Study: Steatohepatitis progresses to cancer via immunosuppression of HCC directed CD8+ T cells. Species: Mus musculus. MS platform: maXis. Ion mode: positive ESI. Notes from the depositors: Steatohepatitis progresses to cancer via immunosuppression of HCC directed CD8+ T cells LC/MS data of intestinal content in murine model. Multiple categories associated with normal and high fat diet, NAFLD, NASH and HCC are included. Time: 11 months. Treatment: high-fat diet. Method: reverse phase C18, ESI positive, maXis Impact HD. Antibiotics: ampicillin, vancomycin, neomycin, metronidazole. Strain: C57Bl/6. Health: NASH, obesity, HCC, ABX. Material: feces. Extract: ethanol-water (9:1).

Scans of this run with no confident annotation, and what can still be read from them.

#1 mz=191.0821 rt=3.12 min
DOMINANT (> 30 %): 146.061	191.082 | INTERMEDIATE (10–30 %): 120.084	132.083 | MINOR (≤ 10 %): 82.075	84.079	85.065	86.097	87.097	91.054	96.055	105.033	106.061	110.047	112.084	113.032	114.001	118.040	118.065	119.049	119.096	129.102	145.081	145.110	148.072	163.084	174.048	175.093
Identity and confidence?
Ion formula probably C10H11N2O2+. This scan alone may not settle the call.

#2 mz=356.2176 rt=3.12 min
DOMINANT (> 30 %): 86.096 [C5H12N+]	116.071 [C5H10NO2+]	120.080 [C8H10N+] | INTERMEDIATE (10–30 %): 110.073	117.074	129.100	136.076 [C8H10NO+]	143.115	147.113 [C6H15N2O2+]	159.088	160.042	163.043	201.122 [C9H17N2O3+]	211.144 [C11H19N2O2+]	227.100	354.204	356.215 [precursor] | MINOR (≤ 10 %): 84.044 [C4H6NO+]	98.060 [C5H8NO+]	121.084	181.103 [C14H13+]	208.115	213.124 [C10H17N2O3+]	213.160 [C11H21N2O2+]	215.120	215.143 [C15H19O+]	239.141 [C12H19N2O3+]	244.165 [C11H22N3O3+]
Identity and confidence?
Ion C17H30N3O5+, likely [M+H]+ of C17H29N3O5; structure open. This scan alone may not settle the call.
Possible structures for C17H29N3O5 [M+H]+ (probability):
0.11 CCCNC1OC1C(=O)NC(C(=O)N1CCCC1C(=O)O)C(C)CC
0.04 CCCNC(=O)C1OC1NC(C(=O)N1CCCC1C(=O)O)C(C)CC
0.85 something else

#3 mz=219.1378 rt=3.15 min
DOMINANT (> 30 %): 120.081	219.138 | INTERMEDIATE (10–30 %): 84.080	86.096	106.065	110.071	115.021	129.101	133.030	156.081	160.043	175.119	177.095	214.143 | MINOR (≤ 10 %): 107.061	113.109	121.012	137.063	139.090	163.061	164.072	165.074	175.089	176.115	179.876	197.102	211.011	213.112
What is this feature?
Low-mass fragments fit 113.109 C6H13N2+, 86.096 C5H12N+, 84.080 C5H10N+. Often a marker: 86.096 (leucine or isoleucine immonium), 84.080 (lysine or pipecolate immonium); isomers are possible.

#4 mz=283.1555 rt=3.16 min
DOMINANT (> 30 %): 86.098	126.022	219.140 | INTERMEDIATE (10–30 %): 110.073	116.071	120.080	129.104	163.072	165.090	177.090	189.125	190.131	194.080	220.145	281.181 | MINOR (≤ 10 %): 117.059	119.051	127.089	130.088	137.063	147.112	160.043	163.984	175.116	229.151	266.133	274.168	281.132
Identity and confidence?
Neutral losses: CH2O2 + H2O to 219.140. Low-mass fragments fit 130.088 C6H12NO2+, 129.104 C6H13N2O+, 116.071 C5H10NO2+, 86.098 C5H12N+. Often a marker: 86.098 (leucine or isoleucine immonium); isomers are possible.

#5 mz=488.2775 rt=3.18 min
DOMINANT (> 30 %): 86.096 [C5H12N+]	215.140 [C10H19N2O3+]	488.280 [precursor] | INTERMEDIATE (10–30 %): 116.070 [C5H10NO2+]	120.081 [C8H10N+]	136.076 [C8H10NO+]	147.112 [C6H15N2O2+]	197.083 [C10H13O4+]	197.127	201.123 [C9H17N2O3+]	213.124 [C10H17N2O3+]	229.156 [C11H21N2O3+]	293.142	302.172 [C13H24N3O5+]	486.288 | MINOR (≤ 10 %): 129.102 [C6H13N2O+]	173.129 [C8H17N2O2+]	185.090	187.108 [C8H15N2O3+]	198.089	200.141	213.090	272.163	343.204	431.738	452.214	485.222	485.743
Annotation?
Ion formula probably C26H38N3O6+. This ion alone may not settle the call.

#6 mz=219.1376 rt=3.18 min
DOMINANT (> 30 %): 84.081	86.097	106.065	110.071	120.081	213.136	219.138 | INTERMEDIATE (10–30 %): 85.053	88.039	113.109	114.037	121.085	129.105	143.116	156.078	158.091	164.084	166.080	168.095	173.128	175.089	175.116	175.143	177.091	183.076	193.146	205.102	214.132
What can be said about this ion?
Neutral losses: C3H6 to 177.091. Low-mass fragments fit 113.109 C6H13N2+, 86.097 C5H12N+, 84.081 C5H10N+. Often a marker: 86.097 (leucine or isoleucine immonium), 84.081 (lysine or pipecolate immonium); isomers are possible.

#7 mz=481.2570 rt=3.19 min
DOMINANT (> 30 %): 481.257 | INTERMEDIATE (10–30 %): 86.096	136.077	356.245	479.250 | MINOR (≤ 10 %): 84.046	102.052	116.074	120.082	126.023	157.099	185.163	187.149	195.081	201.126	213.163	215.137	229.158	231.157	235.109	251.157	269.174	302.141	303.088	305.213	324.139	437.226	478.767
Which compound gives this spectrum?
Low-mass fragments fit 86.096 C5H12N+, 84.046 C4H6NO+. Often a marker: 86.096 (leucine or isoleucine immonium), 84.046 (glutamate or glutamine fragment); isomers are possible.

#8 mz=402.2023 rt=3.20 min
DOMINANT (> 30 %): 86.098 [C5H12N+]	116.071 [C5H10NO2+]	129.103 [C6H13N2O+]	140.071 [C7H10NO2+]	259.145 [C15H19N2O2+]	287.142 | INTERMEDIATE (10–30 %): 112.074 [C6H10NO+]	120.082 [C8H10N+]	136.076 [C8H10NO+]	147.112 [C6H15N2O2+]	157.098 [C7H13N2O2+]	159.093 [C10H11N2+]	173.132 [C13H17+]	175.115	183.154	185.167 [C10H21N2O+]	215.134	219.139 [C14H19O2+]	227.186	229.151	238.151	263.135	284.207	289.120 [C15H17N2O4+]	384.209	400.172	400.210	400.670
Best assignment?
Ion C21H28N3O5+, likely [M+H]+ of C21H27N3O5; structure open. This scan alone may not settle the call.

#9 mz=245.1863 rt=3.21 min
DOMINANT (> 30 %): 86.097 [C5H12N+]	245.187 [precursor] | INTERMEDIATE (10–30 %): 84.082 [C5H10N+]	175.118	191.105	199.088	209.116	227.128 | MINOR (≤ 10 %): 84.045 [C4H6NO+]	87.099	110.074	117.071 [C9H9+]	120.080 [C8H10N+]	129.101 [C6H13N2O+]	132.101 [C6H14NO2+]	136.075	147.081	158.089	170.061	173.096	181.076	181.122 [C11H17O2+]	210.098	210.122	218.141	227.059	233.140	236.156
What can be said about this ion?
Ion C12H25N2O3+, likely [M+H]+ of C12H24N2O3; structure open. Class: Carboxylic acids and derivatives.
Possible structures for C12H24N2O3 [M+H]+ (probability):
0.06 Leucylleucine, CC(C)CC(N)C(=O)NC(CC(C)C)C(=O)O
0.04 H-Leu-Ile-OH, CCC(C)C(NC(=O)C(N)CC(C)C)C(=O)O
0.90 something else

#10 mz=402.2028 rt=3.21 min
DOMINANT (> 30 %): 86.097 [C5H12N+]	112.074 [C6H10NO+]	116.071 [C5H10NO2+]	140.072 [C7H10NO2+]	287.138 [C16H19N2O3+] | INTERMEDIATE (10–30 %): 118.083	120.082 [C8H10N+]	129.102 [C6H13N2O+]	136.076 [C8H10NO+]	160.043	259.148 [C20H19+]	400.221	400.257 | MINOR (≤ 10 %): 143.119 [C7H15N2O+]	147.114 [C6H15N2O2+]	175.117	201.123 [C9H17N2O3+]	215.115	215.140 [C10H19N2O3+]	228.177 [C16H22N+]	244.165 [C11H22N3O3+]	245.142	260.141 [C14H18N3O2+]	261.127	263.112	263.139 [C14H19N2O3+]	288.124 [C16H18NO4+]	400.191
What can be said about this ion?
Ion C21H28N3O5+, likely [M+H]+ of C21H27N3O5; structure open. This scan alone may not settle the call.

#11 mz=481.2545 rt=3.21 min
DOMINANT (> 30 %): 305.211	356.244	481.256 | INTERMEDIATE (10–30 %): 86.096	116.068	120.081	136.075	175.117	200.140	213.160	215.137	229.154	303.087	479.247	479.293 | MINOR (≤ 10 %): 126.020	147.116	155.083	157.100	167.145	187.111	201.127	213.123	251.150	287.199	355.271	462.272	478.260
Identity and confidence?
Low-mass fragments fit 167.145 C11H19O+, 86.096 C5H12N+. Often a marker: 86.096 (leucine or isoleucine immonium); isomers are possible.

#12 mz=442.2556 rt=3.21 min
DOMINANT (> 30 %): 86.096 [C5H12N+]	116.071 [C5H10NO2+]	200.128 [C10H18NO3+]	215.140 [C10H19N2O3+]	228.124 [C11H18NO4+]	229.155 [C11H21N2O3+]	327.191 [C16H27N2O5+] | INTERMEDIATE (10–30 %): 120.080 [C8H10N+]	129.102 [C6H13N2O+]	136.077 [C8H10NO+]	183.117 [C14H15+]	183.146	195.149 [C11H19N2O+]	201.131	216.140 [C14H18NO+]	217.119 [C9H17N2O4+]	229.125	328.197 | MINOR (≤ 10 %): 156.078	169.133 [C9H17N2O+]	187.111 [C13H15O+]	197.129 [C10H17N2O2+]	211.144 [C11H19N2O2+]	213.163 [C16H21+]	226.118 [C10H16N3O3+]	336.145	354.680	439.730
Annotation?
Tentatively COC(=O)CCC(=O)NC(CC(C)C)C(=O)NC(C(=O)N1CCCC1C(=O)O)C(C)C or a related isomer (C21H35N3O7, [M+H]+). Class: Carboxylic acids and derivatives.
Possible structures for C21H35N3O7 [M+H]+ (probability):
0.11 COC(=O)CCC(=O)NC(CC(C)C)C(=O)NC(C(=O)N1CCCC1C(=O)O)C(C)C
0.03 CC(C)CC(NC(=O)CCCC(=O)O)C(=O)NC(C(=O)N1CCCC1C(=O)O)C(C)C (in silico)
0.86 something else

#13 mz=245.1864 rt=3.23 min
DOMINANT (> 30 %): 86.096 [C5H12N+]	245.184 [precursor] | INTERMEDIATE (10–30 %): 120.081 [C8H10N+]	129.102 [C6H13N2O+]	136.077	143.119 [C7H15N2O+]	199.086	199.178	209.121 | MINOR (≤ 10 %): 81.034 [C5H5O+]	84.046 [C4H6NO+]	87.099	103.055 [C8H7+]	107.077	111.045 [C6H7O2+]	116.070 [C5H10NO2+]	130.089	131.091	132.100	148.022	170.058	173.097	173.133	191.105	193.107	200.091	221.103	227.140
What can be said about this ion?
Ion C12H25N2O3+, likely [M+H]+ of C12H24N2O3; structure open. Class: Carboxylic acids and derivatives.
Possible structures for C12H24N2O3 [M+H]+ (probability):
0.07 Leucylleucine, CC(C)CC(N)C(=O)NC(CC(C)C)C(=O)O
0.04 H-Leu-Ile-OH, CCC(C)C(NC(=O)C(N)CC(C)C)C(=O)O
0.89 something else

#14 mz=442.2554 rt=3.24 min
DOMINANT (> 30 %): 116.070 [C5H10NO2+]	200.130 [C10H18NO3+]	215.139 [C10H19N2O3+]	228.121	327.190 [C16H27N2O5+] | INTERMEDIATE (10–30 %): 86.096 [C5H12N+]	229.156 [C11H21N2O3+]	328.195	442.250 | MINOR (≤ 10 %): 84.080 [C5H10N+]	110.071 [C5H8N3+]	115.041 [C5H7O3+]	117.074	118.086 [C5H12NO2+]	120.082 [C8H10N+]	136.078	147.115	157.095	182.117 [C10H16NO2+]	183.117	201.129 [C14H17O+]	213.123 [C10H17N2O3+]	229.123	326.245 [C17H32N3O3+]	427.242	440.246	440.286	440.709
Identity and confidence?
Tentatively COC(=O)CCC(=O)NC(CC(C)C)C(=O)NC(C(=O)N1CCCC1C(=O)O)C(C)C or a related isomer (C21H35N3O7, [M+H]+). Class: Carboxylic acids and derivatives.
Possible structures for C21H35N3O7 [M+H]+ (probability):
0.11 COC(=O)CCC(=O)NC(CC(C)C)C(=O)NC(C(=O)N1CCCC1C(=O)O)C(C)C
0.03 CC(C)CC(NC(=O)CCCC(=O)O)C(=O)NC(C(=O)N1CCCC1C(=O)O)C(C)C (in silico)
0.86 something else

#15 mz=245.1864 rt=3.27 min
DOMINANT (> 30 %): 86.097 [C5H12N+]	227.128	245.184 [precursor] | INTERMEDIATE (10–30 %): 84.081 [C5H10N+]	121.085 [C5H13O3+]	173.130 [C8H17N2O2+]	199.085	209.115 | MINOR (≤ 10 %): 88.041 [C3H6NO2+]	88.104	97.055	120.081 [C8H10N+]	128.070 [C6H10NO2+]	129.103 [C6H13N2O+]	132.085	132.098	155.087	175.112	177.993	179.129	181.121 [C11H17O2+]	192.116	201.103	203.153	216.113	221.034	224.153	236.142
Best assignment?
Ion formula probably C12H25N2O3+. Class: Carboxylic acids and derivatives.

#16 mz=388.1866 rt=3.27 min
DOMINANT (> 30 %): 98.058	116.070 [C5H10NO2+]	120.081 [C8H10N+]	126.055 [C6H8NO2+]	273.123 [C15H17N2O3+] | INTERMEDIATE (10–30 %): 86.097 [C5H12N+]	175.119	201.123 [C9H17N2O3+]	213.123 [C10H17N2O3+]	229.154 [C11H21N2O3+]	245.128 [C14H17N2O2+]	246.134 [C11H20NO5+]	274.127	277.155 [C15H21N2O3+]	370.187	374.161	386.206	388.190 [precursor] | MINOR (≤ 10 %): 84.045 [C4H6NO+]	86.060 [C4H8NO+]	122.028	129.105	132.098	143.115	211.112 [C15H15O+]	227.177	358.167	386.227
Best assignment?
Ion C20H26N3O5+, likely [M+H]+ of C20H25N3O5; structure open. This scan alone may not settle the call.
Possible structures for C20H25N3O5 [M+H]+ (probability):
0.07 O=CN1CCCC1C(=O)NC(Cc1ccccc1)C(=O)N1CCCC1C(=O)O (in silico)
0.06 O=CNC(Cc1ccccc1)C(=O)N1CCCC1C(=O)N1CCCC1C(=O)O (in silico)
0.04 O=C1CCN(C(=O)NC(Cc2ccccc2)C(=O)N2CCCC2C(=O)O)CC1
0.83 something else

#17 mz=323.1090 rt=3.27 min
DOMINANT (> 30 %): 86.096 [C5H12N+]	120.079	128.051 [C9H6N+]	143.117 [C7H15N2O+]	160.043 [C6H10NO2S+]	323.106 [precursor] | INTERMEDIATE (10–30 %): 84.081 [C5H10N+]	105.033 [C7H5O+]	106.065 [C7H8N+]	114.039 [C5H8NS+]	116.071 [C5H10NO2+]	129.100	130.085 [C6H12NO2+]	136.073	147.109	174.055 [C10H8NO2+]	187.109 [C8H15N2O3+]	187.148 [C14H19+]	188.053 [C11H10NS+]	209.128 [C11H17N2O2+]	260.195	261.161	262.093	262.120	289.099	305.098 [C15H17N2O3S+]	306.157	307.113
Identity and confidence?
Ion formula probably C15H19N2O4S+. This scan alone may not settle the call.

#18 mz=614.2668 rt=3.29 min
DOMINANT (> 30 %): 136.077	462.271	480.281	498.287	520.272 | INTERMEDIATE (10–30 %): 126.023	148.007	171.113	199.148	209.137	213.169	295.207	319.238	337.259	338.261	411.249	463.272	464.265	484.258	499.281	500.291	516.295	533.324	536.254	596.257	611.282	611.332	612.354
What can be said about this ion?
Neutral losses: H2O to 596.257, H3PO4 to 516.295.

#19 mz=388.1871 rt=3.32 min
DOMINANT (> 30 %): 86.096 [C5H12N+]	116.072 [C5H10NO2+]	126.054 [C6H8NO2+]	213.123 [C10H17N2O3+]	229.153 [C11H21N2O3+]	245.126	273.127	388.184 [precursor] | INTERMEDIATE (10–30 %): 84.046 [C4H6NO+]	85.028 [C4H5O2+]	98.059 [C5H8NO+]	110.070 [C5H8N3+]	120.075	123.062	130.049 [C5H8NO3+]	131.053	132.079	133.101 [C10H13+]	164.035 [C8H6NO3+]	187.069	189.093 [C12H13O2+]	207.105	209.123	233.126	260.104 [C13H14N3O3+]	370.181	372.193	379.184
What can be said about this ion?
Ion C20H26N3O5+, likely [M+H]+ of C20H25N3O5; structure open. This scan alone may not settle the call.
Possible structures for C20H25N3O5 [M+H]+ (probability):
0.07 O=CN1CCCC1C(=O)NC(Cc1ccccc1)C(=O)N1CCCC1C(=O)O (in silico)
0.06 O=CNC(Cc1ccccc1)C(=O)N1CCCC1C(=O)N1CCCC1C(=O)O (in silico)
0.04 O=C1CCN(C(=O)NC(Cc2ccccc2)C(=O)N2CCCC2C(=O)O)CC1
0.83 something else
